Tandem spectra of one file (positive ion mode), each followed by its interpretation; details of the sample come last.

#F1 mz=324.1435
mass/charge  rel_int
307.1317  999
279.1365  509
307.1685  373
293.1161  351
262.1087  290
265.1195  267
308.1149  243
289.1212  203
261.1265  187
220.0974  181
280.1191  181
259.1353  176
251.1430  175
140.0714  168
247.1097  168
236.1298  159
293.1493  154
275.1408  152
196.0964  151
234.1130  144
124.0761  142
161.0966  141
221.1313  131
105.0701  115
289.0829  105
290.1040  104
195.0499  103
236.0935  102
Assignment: Ion formula probably C16H22NO6+. The call may need more than this one scan. Some main peaks are unassigned, so the spectrum may be mixed. It comes off at 194 s.

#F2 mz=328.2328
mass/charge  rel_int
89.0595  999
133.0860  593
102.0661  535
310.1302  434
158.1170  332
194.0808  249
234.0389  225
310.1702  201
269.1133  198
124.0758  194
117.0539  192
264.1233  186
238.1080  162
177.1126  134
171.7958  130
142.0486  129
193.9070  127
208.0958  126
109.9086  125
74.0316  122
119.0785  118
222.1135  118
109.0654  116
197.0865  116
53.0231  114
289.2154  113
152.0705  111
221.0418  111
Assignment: Ion formula probably C14H34NO7+. This scan alone may not settle the call. It comes off at 193 s.

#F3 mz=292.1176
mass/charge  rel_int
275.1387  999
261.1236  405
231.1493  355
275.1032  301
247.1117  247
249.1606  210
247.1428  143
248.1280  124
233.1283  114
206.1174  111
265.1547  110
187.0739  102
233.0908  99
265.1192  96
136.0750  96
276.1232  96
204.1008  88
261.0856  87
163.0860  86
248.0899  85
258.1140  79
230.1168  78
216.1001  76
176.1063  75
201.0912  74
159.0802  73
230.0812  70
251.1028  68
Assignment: Reads as calcium adduct ion (CaC9H22N3O5+). It comes off at 187 s.

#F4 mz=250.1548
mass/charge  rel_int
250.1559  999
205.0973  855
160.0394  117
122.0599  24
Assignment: Ion formula probably C13H20N3O2+. It comes off at 164 s.
Annotated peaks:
- m/z 205.0973 C11H13N2O2+
- m/z 250.1559 C13H20N3O2+ (precursor)

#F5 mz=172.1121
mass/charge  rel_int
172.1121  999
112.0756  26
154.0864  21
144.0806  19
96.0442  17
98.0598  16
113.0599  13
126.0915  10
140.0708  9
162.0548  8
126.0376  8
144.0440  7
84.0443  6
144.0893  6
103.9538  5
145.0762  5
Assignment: Mass differences fit C2H4 to 144.0806. Low-mass fragments fit 144.0806 C10H10N+. It comes off at 194 s.

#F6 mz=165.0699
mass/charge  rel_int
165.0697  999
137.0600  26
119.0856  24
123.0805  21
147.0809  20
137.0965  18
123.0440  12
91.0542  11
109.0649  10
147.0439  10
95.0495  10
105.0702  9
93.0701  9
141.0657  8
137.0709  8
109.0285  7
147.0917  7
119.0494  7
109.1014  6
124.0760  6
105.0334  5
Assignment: No confident match or formula. It comes off at 161 s.

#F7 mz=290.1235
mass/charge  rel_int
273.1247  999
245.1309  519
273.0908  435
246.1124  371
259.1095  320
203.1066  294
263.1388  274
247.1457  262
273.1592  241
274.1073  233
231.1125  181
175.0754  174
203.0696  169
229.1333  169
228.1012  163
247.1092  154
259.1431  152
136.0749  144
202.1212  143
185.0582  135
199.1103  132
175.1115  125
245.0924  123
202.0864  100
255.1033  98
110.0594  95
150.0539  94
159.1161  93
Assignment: No confident match or formula. It comes off at 177 s.

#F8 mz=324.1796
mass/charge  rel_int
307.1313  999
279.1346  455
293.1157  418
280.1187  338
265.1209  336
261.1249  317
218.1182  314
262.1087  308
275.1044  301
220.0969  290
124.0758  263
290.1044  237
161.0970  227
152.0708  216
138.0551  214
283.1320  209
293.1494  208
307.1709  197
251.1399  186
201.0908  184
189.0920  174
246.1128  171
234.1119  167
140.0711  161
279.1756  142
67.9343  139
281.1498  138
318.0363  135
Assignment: Low-mass fragments fit 152.0708 C8H10NO2+, 140.0711 C7H10NO2+, 138.0551 C7H8NO2+, 124.0758 C7H10NO+. It comes off at 171 s.

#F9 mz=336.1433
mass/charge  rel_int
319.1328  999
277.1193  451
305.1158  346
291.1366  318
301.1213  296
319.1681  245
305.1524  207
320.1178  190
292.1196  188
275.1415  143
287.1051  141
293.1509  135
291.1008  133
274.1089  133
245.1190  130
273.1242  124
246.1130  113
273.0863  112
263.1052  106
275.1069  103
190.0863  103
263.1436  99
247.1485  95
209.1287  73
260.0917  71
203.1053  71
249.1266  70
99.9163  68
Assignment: Mass differences fit C6H10O4 to 190.0863. It comes off at 187 s.

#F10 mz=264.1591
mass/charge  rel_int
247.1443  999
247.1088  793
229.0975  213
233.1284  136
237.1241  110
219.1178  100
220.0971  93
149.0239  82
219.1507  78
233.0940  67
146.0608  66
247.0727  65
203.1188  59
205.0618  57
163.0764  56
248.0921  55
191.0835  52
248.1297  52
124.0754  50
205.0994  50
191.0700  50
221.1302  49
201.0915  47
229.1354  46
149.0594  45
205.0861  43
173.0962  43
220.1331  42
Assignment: Reads as calcium adduct ion (CaC9H26N3O3+). It comes off at 180 s.

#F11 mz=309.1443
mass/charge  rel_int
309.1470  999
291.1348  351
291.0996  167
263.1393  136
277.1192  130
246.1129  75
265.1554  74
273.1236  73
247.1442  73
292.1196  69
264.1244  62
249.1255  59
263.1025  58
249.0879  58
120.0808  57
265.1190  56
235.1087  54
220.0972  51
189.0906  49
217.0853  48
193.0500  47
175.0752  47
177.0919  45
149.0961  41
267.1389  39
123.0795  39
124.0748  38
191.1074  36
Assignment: Mass differences fit 2 H2O to 273.1236, CO2 to 265.1554, CH2O2 to 263.1393, C2H6O to 263.1025. Low-mass fragments fit 149.0961 C10H13O+, 120.0808 C8H10N+. It comes off at 161 s.

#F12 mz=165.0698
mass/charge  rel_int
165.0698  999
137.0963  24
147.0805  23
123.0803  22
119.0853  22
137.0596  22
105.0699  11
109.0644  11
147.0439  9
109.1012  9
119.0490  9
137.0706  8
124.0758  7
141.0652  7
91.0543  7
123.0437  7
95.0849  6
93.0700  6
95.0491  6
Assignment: Unassigned. It comes off at 196 s.

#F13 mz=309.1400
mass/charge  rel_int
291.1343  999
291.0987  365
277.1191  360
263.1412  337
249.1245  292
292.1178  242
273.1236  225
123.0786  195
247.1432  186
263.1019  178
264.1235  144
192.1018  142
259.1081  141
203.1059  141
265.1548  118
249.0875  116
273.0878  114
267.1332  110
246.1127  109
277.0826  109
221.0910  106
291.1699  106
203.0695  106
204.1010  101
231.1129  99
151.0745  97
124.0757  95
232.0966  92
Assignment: Reads as calcium adduct ion (CaC12H29O4S+). It comes off at 174 s.

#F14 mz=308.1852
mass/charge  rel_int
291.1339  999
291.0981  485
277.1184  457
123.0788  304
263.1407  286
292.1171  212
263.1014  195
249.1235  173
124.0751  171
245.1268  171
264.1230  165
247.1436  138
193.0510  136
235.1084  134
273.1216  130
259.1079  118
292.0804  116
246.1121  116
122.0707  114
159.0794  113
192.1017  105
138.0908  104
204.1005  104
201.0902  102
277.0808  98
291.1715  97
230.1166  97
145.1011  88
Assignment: Likely metal adduct ion. It comes off at 170 s.

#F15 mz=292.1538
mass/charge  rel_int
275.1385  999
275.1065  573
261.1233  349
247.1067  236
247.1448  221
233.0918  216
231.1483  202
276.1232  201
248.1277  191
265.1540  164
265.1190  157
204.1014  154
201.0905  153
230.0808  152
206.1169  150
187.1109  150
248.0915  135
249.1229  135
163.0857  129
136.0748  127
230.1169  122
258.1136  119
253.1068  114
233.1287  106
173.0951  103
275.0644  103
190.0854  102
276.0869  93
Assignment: Reads as calcium adduct ion (CaC11H25N4ONa+). It comes off at 170 s.

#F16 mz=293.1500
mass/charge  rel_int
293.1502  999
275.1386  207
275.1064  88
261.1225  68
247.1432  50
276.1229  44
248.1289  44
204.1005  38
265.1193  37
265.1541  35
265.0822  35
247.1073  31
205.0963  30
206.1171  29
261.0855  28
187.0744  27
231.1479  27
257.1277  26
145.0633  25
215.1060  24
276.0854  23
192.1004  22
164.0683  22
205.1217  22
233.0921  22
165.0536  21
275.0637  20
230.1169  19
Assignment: Likely formula C15H20N2O4 ([M+H]+, ion C15H21N2O4+). It comes off at 160 s.
Annotated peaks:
- m/z 165.0536 C9H9O3+
- m/z 187.0744 C12H11O2+
- m/z 205.0963 C11H13N2O2+
- m/z 205.1217 C13H17O2+
- m/z 206.1171 C12H16NO2+
- m/z 215.1060 C14H15O2+
- m/z 230.1169 C14H16NO2+
- m/z 233.0921 C12H13N2O3+
- m/z 247.1073 C13H15N2O3+
- m/z 247.1432 C14H19N2O2+
- m/z 248.1289 C14H18NO3+
- m/z 257.1277 C15H17N2O2+
- m/z 261.1225 C14H17N2O3+
- m/z 265.1541 C14H21N2O3+
- m/z 275.1386 C15H19N2O3+
- m/z 276.1229 C15H18NO4+
- m/z 293.1502 C15H21N2O4+ (precursor)

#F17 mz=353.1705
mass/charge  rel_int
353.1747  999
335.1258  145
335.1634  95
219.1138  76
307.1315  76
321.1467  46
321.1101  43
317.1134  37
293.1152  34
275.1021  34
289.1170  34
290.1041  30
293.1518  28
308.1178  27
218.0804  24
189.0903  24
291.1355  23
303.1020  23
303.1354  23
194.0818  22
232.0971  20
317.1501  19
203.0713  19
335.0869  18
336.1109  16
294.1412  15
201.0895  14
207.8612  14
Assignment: Mass differences fit 2 H2O to 317.1501. It comes off at 195 s.

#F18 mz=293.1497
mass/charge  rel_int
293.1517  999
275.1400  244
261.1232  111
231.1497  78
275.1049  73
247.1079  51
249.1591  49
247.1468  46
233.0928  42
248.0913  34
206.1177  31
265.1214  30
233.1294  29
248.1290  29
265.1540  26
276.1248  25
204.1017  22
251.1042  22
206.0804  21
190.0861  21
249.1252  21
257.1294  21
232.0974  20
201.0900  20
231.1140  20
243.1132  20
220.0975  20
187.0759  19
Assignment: Mass differences fit H2O to 275.1400, CH4O to 261.1232, CO2 to 249.1591, C2H6O to 247.1079. It comes off at 185 s.

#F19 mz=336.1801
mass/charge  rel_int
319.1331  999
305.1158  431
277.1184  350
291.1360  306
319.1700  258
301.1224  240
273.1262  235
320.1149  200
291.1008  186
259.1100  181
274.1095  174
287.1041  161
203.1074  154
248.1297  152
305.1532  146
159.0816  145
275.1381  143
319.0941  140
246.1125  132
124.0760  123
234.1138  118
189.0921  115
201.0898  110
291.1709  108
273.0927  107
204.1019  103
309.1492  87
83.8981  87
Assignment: Low-mass fragments fit 124.0760 C7H10NO+. It comes off at 175 s.

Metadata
Source given for the study: environmental samples
Instrument: Q Exactive
Preparation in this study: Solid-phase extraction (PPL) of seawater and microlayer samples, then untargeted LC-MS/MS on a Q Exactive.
Extract: solid-phase extraction (PPL)
Material: total organic matter
Setting: seaspray mesocosm
Title: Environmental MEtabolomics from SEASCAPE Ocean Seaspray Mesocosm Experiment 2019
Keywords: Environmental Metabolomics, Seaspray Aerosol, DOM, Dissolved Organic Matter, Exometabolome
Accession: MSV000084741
